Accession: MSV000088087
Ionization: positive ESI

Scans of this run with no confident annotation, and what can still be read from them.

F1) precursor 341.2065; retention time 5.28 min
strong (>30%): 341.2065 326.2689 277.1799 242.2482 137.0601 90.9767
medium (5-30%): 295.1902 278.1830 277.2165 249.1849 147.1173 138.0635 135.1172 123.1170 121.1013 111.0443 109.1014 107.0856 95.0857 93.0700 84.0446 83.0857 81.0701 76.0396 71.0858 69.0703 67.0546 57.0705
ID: Fragments with one fitting formula: 137.0601 C8H9O2+, 135.1172 C10H15+, 121.1013 C9H13+, 95.0857 C7H11+, 81.0701 C6H9+.

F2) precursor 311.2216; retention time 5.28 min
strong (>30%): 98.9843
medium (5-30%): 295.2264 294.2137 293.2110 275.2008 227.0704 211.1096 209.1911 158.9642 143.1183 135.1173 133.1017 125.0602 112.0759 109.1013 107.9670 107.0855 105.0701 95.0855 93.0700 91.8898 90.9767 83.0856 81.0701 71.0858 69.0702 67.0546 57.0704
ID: Neutral losses: H2O to 293.2110. Peaks explained: 293.2110 C18H29O3+, 81.0701 C6H9+. Ion formula C18H31O4+; adduct and structure open. Much of the strong signal is not assigned to this ion.

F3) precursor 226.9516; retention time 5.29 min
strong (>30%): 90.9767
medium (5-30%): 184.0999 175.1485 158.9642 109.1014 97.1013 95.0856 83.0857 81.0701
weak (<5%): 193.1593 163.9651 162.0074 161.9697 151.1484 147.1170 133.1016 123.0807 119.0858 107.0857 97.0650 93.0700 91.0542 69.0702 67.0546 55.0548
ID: Probably not a sample metabolite as such: salt cluster ion, C3HO4F3Na3+.

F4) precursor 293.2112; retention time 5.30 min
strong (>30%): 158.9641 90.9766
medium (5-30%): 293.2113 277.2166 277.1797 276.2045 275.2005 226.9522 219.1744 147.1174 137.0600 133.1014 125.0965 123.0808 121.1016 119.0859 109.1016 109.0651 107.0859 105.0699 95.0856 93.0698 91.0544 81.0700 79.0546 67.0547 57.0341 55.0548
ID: Neutral losses: H2O to 275.2005. Peaks explained: 275.2005 C18H27O2+, 219.1744 C15H23O+, 137.0600 C8H9O2+. Ion formula C18H29O3+; adduct and structure open.

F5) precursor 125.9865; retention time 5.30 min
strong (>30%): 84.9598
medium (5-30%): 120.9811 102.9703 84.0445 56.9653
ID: Probably not a sample metabolite as such: calcium adduct ion, CaC3H4NO2+.

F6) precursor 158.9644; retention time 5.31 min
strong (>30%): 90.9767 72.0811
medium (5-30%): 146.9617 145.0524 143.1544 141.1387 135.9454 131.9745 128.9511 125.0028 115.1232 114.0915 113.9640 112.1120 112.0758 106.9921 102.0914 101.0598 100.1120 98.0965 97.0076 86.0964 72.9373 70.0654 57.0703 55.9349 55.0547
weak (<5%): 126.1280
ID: Likely inorganic or metal-containing ion. A better scan would help confirm this.

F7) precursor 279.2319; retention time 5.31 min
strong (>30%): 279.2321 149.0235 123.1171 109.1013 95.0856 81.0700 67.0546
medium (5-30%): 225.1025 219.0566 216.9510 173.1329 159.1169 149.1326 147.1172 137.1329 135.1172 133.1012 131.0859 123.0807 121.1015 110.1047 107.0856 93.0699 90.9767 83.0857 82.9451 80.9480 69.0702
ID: Fragment formulas: 95.0856 C7H11+, 81.0700 C6H9+. A weak lead: FA 18:2;O, C18H32O3, [M+H-H2O]+.

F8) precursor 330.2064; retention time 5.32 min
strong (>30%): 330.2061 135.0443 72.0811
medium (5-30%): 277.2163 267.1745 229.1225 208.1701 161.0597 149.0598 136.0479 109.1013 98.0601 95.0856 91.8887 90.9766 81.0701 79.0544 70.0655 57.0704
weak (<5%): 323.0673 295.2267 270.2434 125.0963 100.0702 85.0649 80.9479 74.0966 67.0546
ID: Fragments: 135.0443 C8H7O2+, 72.0811 C4H10N+. [M+H]+ of C20H27NO3; best candidate, uncertain: Piperamide-C9:1, O=C(CCCCCCC=Cc1ccc2c(c1)OCO2)N1CCCC1. Class: Benzodioxoles.
Chance of each structure for C20H27NO3 [M+H]+: Piperamide-C9:1, O=C(CCCCCCC=Cc1ccc2c(c1)OCO2)N1CCCC1 0.63; other 0.37
